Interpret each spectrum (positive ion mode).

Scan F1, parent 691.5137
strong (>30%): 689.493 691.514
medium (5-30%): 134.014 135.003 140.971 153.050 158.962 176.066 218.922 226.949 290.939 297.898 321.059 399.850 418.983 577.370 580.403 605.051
Tentative composition C39H72NaO8+. This ion alone may not settle the call. tR 744 s.

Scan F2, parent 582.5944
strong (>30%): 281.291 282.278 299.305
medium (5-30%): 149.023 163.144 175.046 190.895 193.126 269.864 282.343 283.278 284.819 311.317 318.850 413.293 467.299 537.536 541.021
Ion formula C36H76N3O2+; adduct and structure open. This ion alone may not settle the call. Much of the strong signal is not assigned to this ion. tR 637 s.

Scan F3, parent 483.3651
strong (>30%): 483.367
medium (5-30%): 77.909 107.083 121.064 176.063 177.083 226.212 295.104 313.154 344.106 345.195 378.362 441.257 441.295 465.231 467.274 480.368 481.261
Tentative composition C26H52NaO6+. This ion alone may not settle the call. tR 581 s.

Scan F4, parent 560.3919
strong (>30%): 560.390 [precursor]
medium (5-30%): 123.045 [C7H7O2+] 179.067 [C8H12NaO3+] 182.126 184.887 197.075 205.929 207.140 234.107 236.132 274.103 [C13H17NNaO4+] 336.135 388.236 389.255 403.199 446.250 [C23H37NNaO6+] 448.265 [C23H39NNaO6+] 558.381
C31H55NNaO6+; most likely C31H55NO6 as [M+Na]+. No structure assigned. A better scan would help confirm this. Confidence 0.77. tR 579 s.

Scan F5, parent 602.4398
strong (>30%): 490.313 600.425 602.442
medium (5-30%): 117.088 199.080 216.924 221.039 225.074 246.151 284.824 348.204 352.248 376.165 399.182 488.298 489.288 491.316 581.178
Tentative composition C34H61NNaO6+. A better scan would help confirm this. tR 622 s.

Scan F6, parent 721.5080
strong (>30%): 577.520 685.436
medium (5-30%): 95.084 [C7H11+] 135.114 181.102 340.314 369.666 427.218 495.262 [C30H40O4P+] 496.251 551.327 [C34H48O4P+] 552.330 578.527 [C40H68NO+] 579.518 [C39H67N2O+] 607.388 [C38H56O4P+] 608.381 [C37H55NO4P+] 609.393 663.448 [C42H64O4P+]
Tentative composition C44H70N2O4P+. This ion alone may not settle the call. Confidence 0.51. tR 582 s.

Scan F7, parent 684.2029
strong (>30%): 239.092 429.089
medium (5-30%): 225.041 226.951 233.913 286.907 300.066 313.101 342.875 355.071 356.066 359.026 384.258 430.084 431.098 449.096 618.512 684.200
Reads as siloxane background ion. A better scan would help confirm this. Confidence 0.93. tR 702 s.

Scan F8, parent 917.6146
strong (>30%): 415.176 [C23H27O7+] 471.238 [C27H35O7+] 527.301 [C31H43O7+] 528.303 581.238 [C32H37O10+] 582.249 675.356
medium (5-30%): 259.169 [C17H23O2+] 416.178 529.313 [C31H45O7+] 583.364 [C35H51O7+] 619.287 [C36H43O9+] 637.302 [C36H45O10+] 638.299 676.353 693.362 [C40H53O10+] 731.417 [C44H59O9+] 749.427 [C44H61O10+]
Tentatively CC(C)(C)c1cc(CCC(=O)OCC(CO)(COC(=O)CCc2cc(C(C)(C)C)c(O)c(C(C)(C)C)c2)COC(=O)CCc2cc(C(C)(C)C)c(O)c(C(C)(C)C)c2)cc(C(C)(C)C)c1O (C56H84O10, [M+H]+). A better scan would help confirm this. Confidence 0.67. tR 609 s.
Possible structures for C56H84O10 [M+H]+ (probability): CC(C)(C)c1cc(CCC(=O)OCC(CO)(COC(=O)CCc2cc(C(C)(C)C)c(O)c(C(C)(C)C)c2)COC(=O)CCc2cc(C(C)(C)C)c(O)c(C(C)(C)C)c2)cc(C(C)(C)C)c1O, p=0.67 | other, p=0.33

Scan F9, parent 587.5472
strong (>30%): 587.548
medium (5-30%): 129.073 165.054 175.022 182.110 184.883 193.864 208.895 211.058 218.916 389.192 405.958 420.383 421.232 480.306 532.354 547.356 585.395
Tentative composition C36H72N2NaO2+. This ion alone may not settle the call. Much of the strong signal is not assigned to this ion. tR 618 s.

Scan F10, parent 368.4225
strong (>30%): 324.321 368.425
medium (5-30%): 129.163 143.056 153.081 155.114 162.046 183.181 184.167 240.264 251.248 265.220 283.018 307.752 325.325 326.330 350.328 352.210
Tentative composition C25H54N+. A better scan would help confirm this. Much of the strong signal is not assigned to this ion. tR 605 s.

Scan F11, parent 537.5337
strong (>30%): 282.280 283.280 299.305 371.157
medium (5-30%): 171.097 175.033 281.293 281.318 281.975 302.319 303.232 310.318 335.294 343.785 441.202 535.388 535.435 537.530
Tentative composition C34H69N2O2+. Much of the strong signal is not assigned to this ion. tR 630 s.

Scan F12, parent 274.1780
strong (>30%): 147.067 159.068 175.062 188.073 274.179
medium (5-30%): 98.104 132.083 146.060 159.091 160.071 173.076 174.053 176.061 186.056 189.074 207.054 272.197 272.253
Tentative composition C17H24NO2+. tR 729 s.

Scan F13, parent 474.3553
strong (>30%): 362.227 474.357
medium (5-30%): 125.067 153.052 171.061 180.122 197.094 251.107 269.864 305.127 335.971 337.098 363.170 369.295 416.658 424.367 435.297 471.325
Tentative composition C29H48NO4+. A better scan would help confirm this. Much of the strong signal is not assigned to this ion. tR 586 s.

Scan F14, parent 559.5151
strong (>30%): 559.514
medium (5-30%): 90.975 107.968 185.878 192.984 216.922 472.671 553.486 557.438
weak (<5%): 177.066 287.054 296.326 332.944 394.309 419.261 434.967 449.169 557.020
Tentative composition C34H68N2NaO2+. This ion alone may not settle the call. tR 665 s.

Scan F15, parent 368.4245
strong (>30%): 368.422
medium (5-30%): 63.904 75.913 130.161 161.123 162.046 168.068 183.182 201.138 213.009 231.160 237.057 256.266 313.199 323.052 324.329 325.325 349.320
Tentative composition C25H54N+. A better scan would help confirm this. tR 668 s.

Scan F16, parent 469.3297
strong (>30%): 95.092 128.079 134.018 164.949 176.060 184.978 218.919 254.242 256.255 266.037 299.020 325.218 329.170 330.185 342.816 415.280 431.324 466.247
Tentative composition C30H45O4+. Much of the strong signal is not assigned to this ion. tR 640 s.

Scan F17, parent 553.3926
strong (>30%): 313.181 553.393 [precursor]
medium (5-30%): 263.197 [C15H28NaO2+] 314.184 315.179 550.629
weak (<5%): 551.636
C30H58NaO5S+; most likely C30H58O5S as [M+Na]+. No structure assigned. Confidence 0.70. tR 658 s.
Possible structures for C30H58O5S [M+Na]+ (probability): Didodecyl 3,3'-sulphinylbispropionate, CCCCCCCCCCCCOC(=O)CC[S+]([O-])CCC(=O)OCCCCCCCCCCCC, p=0.37 | other, p=0.63

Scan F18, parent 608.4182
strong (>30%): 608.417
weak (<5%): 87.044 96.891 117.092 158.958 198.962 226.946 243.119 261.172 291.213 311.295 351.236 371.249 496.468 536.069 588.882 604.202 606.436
Tentative composition C36H60NNaO3P+. This ion alone may not settle the call. tR 709 s.

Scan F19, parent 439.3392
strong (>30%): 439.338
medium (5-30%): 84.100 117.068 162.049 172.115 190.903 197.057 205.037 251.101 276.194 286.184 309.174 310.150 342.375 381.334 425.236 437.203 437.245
Tentative composition C24H48NaO5+. This ion alone may not settle the call. tR 581 s.

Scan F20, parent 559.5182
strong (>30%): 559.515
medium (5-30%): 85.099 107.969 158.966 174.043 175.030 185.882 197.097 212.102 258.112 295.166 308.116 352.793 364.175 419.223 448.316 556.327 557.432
Tentative composition C34H68N2NaO2+. This ion alone may not settle the call. tR 629 s.

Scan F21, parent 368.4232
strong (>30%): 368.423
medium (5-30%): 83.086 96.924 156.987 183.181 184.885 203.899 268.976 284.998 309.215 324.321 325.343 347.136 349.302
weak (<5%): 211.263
Tentative composition C25H54N+. A better scan would help confirm this. tR 572 s.

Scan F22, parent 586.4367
strong (>30%): 418.252 474.312 [C30H40N3O2+] 530.371 [C34H48N3O2+]
medium (5-30%): 110.103 122.923 158.964 269.990 284.269 [C16H34N3O+] 362.183 [C22H24N3O2+] 418.025 419.249 460.327 [C30H42N3O+] 475.312 476.311 487.516 531.372 583.396 586.443
Tentative composition C38H56N3O2+. Confidence 0.58. tR 710 s.

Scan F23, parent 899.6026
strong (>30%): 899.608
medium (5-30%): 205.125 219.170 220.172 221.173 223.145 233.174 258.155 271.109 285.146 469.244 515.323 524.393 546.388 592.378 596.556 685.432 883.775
Tentative composition C56H83O9+. This ion alone may not settle the call. tR 608 s.

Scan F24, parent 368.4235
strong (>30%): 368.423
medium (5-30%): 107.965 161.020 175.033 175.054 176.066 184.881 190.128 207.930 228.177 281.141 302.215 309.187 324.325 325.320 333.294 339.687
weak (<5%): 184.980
Tentative composition C25H54N+. A better scan would help confirm this. tR 636 s.

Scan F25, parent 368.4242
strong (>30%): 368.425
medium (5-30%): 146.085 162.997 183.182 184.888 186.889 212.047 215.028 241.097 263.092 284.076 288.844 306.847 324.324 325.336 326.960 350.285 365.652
Ion formula C25H54N+; adduct and structure open. A better scan would help confirm this. Much of the strong signal is not assigned to this ion. tR 697 s.

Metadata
Organism or sample type: Pseudomonas aeruginosa
Acquired on: maXis
Preparation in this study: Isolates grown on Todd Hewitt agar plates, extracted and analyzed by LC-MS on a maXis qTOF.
Material: clinical isolate from cystic fibrosis patient
Medium: Todd Hewitt agar
Title: CF Strains Todd Hewitt Agar
